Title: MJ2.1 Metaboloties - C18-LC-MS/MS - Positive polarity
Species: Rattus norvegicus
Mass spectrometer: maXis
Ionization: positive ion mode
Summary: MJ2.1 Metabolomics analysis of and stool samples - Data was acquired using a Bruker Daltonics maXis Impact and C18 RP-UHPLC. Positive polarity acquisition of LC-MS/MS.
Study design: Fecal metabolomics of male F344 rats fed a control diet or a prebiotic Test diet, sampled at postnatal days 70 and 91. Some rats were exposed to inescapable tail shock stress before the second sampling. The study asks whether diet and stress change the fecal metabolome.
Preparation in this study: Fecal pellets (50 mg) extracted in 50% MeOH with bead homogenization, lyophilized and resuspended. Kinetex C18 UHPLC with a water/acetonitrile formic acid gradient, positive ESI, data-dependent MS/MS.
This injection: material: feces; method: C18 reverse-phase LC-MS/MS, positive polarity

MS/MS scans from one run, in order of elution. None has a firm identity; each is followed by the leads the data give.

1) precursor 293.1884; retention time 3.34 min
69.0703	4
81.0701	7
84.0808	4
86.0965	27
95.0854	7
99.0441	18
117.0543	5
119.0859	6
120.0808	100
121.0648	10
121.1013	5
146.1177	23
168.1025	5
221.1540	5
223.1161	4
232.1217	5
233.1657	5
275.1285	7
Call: C16H25N2O3+; most likely C16H24N2O3 as [M+H]+. No structure assigned. (p = 0.72).
Ranked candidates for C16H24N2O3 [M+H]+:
  COC(=O)C(CC(C)C)NC(=O)C(N)Cc1ccccc1 (11%)
  other (89%)
Fragment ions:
  233.1657: C14H21N2O+ loss of C2H4O2
  221.1540: C14H21O2+ loss of C2H4N2O
  168.1025: C9H14NO2+ loss of C7H11NO
  146.1177: C7H16NO2+ loss of C9H9NO
  121.1013: C9H13+ loss of C7H12N2O3
  121.0648: C8H9O+ loss of C8H16N2O2
  120.0808: C8H10N+ loss of C8H15NO3
  119.0859: C9H11+ loss of C7H14N2O3
  117.0543: C5H9O3+ loss of C11H16N2
  99.0441: C5H7O2+ loss of C11H18N2O
  95.0854: C7H11+ loss of C9H14N2O3
  86.0965: C5H12N+
  84.0808: C5H10N+
  81.0701: C6H9+
  69.0703: C5H9+

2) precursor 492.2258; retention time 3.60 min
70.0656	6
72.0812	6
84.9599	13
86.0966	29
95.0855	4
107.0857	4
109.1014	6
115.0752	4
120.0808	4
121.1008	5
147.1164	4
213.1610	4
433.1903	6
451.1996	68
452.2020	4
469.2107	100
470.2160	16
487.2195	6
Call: Fragments with one fitting formula: 109.1014 C8H13+, 86.0966 C5H12N+, 72.0812 C4H10N+, 70.0656 C4H8N+. No formula scored well. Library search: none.

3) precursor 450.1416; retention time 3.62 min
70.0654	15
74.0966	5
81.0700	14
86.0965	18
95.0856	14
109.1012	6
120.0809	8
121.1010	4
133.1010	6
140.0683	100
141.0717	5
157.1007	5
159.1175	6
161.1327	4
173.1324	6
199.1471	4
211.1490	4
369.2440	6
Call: Fragments with one fitting formula: 173.1324 C13H17+, 159.1175 C12H15+, 133.1010 C10H13+, 120.0809 C8H10N+, 109.1012 C8H13+, 95.0856 C7H11+, 86.0965 C5H12N+, 81.0700 C6H9+, 74.0966 C4H12N+, 70.0654 C4H8N+. No formula scored well. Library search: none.

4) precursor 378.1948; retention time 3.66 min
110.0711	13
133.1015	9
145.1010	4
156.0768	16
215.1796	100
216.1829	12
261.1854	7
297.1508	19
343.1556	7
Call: Fragments with one fitting formula: 156.0768 C6H10N3O2+, 133.1015 C10H13+, 110.0711 C5H8N3+. No formula scored well. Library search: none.

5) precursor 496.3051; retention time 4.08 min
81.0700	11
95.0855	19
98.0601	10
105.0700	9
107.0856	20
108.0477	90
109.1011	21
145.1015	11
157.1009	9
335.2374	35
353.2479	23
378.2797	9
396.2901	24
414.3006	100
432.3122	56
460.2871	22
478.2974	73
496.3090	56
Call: Fragments with one fitting formula: 157.1009 C12H13+, 145.1015 C11H13+, 109.1011 C8H13+, 107.0856 C8H11+, 105.0700 C8H9+, 98.0601 C5H8NO+, 95.0855 C7H11+, 81.0700 C6H9+. No formula scored well. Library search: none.

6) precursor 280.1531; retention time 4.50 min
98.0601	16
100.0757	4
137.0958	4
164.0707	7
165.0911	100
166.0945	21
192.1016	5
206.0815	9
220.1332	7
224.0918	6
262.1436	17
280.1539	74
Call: Tentative composition C15H22NO4+. (p = 0.62).
Fragment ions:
  280.1539: precursor
  262.1436: C15H20NO3+ loss of H2O
  224.0918: C11H14NO4+ loss of C4H8
  220.1332: C13H18NO2+ loss of C2H4O2
  206.0815: C11H12NO3+ loss of C4H10O
  192.1016: C11H14NO2+ loss of C4H8O2
  165.0911: C10H13O2+ loss of C5H9NO2
  164.0707: C9H10NO2+ loss of C6H12O2
  98.0601: C5H8NO+ loss of C10H14O3

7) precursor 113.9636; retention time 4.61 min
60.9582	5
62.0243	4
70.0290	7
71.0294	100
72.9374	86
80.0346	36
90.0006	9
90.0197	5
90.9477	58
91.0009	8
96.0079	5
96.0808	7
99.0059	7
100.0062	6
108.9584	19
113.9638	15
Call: No formula scored well. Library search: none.

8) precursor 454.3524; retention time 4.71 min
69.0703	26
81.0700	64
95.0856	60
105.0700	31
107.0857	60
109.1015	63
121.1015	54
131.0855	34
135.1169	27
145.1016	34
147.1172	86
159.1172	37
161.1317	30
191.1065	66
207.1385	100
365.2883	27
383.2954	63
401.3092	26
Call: C26H48NO5+; most likely C26H44O5 as [M+NH4]+. No structure assigned. (p = 0.87).
Ranked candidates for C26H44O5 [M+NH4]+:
  CCC1C(O)C2C(CCC3(C)C2CC(O)C3C(C)CCC(=O)O)C2(C)CCC(O)CC12 (11%)
  CCC1C(O)C2C3CCC(C(C)CCC(=O)O)C3(C)CC(O)C2C2(C)CCC(O)CC12 (9%)
  other (80%)
Fragment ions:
  383.2954: C26H39O2+ loss of H9NO3
  207.1385: C13H19O2+
  191.1065: C12H15O2+
  161.1317: C12H17+
  159.1172: C12H15+
  147.1172: C11H15+
  145.1016: C11H13+
  135.1169: C10H15+
  131.0855: C10H11+
  121.1015: C9H13+
  109.1015: C8H13+
  107.0857: C8H11+
  105.0700: C8H9+
  95.0856: C7H11+
  81.0700: C6H9+
  69.0703: C5H9+

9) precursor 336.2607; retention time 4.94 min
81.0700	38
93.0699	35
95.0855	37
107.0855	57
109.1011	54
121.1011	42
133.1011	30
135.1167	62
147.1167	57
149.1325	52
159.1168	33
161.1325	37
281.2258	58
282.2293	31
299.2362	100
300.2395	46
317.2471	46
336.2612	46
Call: Tentative composition C21H35O3+. What was isolated is the M+1 isotope of that ion. (p = 0.61)

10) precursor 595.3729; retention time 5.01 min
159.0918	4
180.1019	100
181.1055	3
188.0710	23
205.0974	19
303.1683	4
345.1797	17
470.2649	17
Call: [M+H]+ of C35H50N2O6; a weak lead is Trp-CA, CC(CCC(=O)NC(Cc1c[nH]c2ccccc12)C(=O)O)C1CCC2C3C(O)CC4CC(O)CCC4(C)C3CC(O)C12C or something close to it. (p = 0.70).
Ranked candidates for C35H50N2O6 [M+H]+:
  Trp-CA, CC(CCC(=O)NC(Cc1c[nH]c2ccccc12)C(=O)O)C1CCC2C3C(O)CC4CC(O)CCC4(C)C3CC(O)C12C (20%)
  other (80%)
Fragment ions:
  470.2649: C28H38O6+•
  345.1797: C19H25N2O4+
  205.0974: C11H13N2O2+
  188.0710: C11H10NO2+
  180.1019: C10H14NO2+

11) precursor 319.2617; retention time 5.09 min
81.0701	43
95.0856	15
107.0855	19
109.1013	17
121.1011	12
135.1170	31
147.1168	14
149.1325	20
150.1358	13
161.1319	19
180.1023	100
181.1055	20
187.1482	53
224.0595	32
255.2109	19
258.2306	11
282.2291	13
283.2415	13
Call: Tentative composition C21H35O2+. (p = 0.66).
Ranked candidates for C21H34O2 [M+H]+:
  3alpha-hydroxy-5alpha-pregnan-20-one, CC(=O)C1CCC2C3CCC4CC(O)CCC4(C)C3CCC12C (10%)
  other (90%)
Fragment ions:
  283.2415: C21H31+ loss of 2 H2O
  255.2109: C19H27+ loss of C2H8O2
  187.1482: C14H19+ loss of C7H16O2
  161.1319: C12H17+ loss of C9H18O2
  149.1325: C11H17+ loss of C10H18O2
  147.1168: C11H15+ loss of C10H20O2
  135.1170: C10H15+ loss of C11H20O2
  121.1011: C9H13+ loss of C12H22O2
  109.1013: C8H13+
  107.0855: C8H11+
  95.0856: C7H11+
  81.0701: C6H9+

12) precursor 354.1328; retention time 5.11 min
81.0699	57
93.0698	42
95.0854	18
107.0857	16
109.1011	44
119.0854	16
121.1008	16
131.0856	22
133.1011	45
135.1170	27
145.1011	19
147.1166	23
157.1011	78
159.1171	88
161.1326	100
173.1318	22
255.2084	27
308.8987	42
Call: Tentative composition C20H20NO5+. A better scan would help confirm this. (p = 0.75).
Fragment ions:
  159.1171: C12H15+ loss of C8H5NO5
  157.1011: C12H13+ loss of C8H7NO5
  147.1166: C11H15+
  145.1011: C11H13+
  135.1170: C10H15+
  133.1011: C10H13+
  131.0856: C10H11+
  121.1008: C9H13+
  119.0854: C9H11+
  109.1011: C8H13+
  107.0857: C8H11+
  95.0854: C7H11+
  93.0698: C7H9+
  81.0699: C6H9+

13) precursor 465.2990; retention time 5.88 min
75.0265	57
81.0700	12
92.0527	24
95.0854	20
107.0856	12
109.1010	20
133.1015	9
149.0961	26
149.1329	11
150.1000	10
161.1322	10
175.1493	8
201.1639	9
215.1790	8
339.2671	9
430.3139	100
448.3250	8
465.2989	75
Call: Tentative composition C28H42NaO4+. This ion alone may not settle the call. Some main peaks are unassigned, so the spectrum may be mixed.

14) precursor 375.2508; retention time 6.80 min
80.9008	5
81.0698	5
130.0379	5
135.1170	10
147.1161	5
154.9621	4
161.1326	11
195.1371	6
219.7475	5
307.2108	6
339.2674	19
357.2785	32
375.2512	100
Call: Fragments with one fitting formula: 161.1326 C12H17+, 147.1161 C11H15+, 135.1170 C10H15+, 81.0698 C6H9+. No formula scored well. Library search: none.
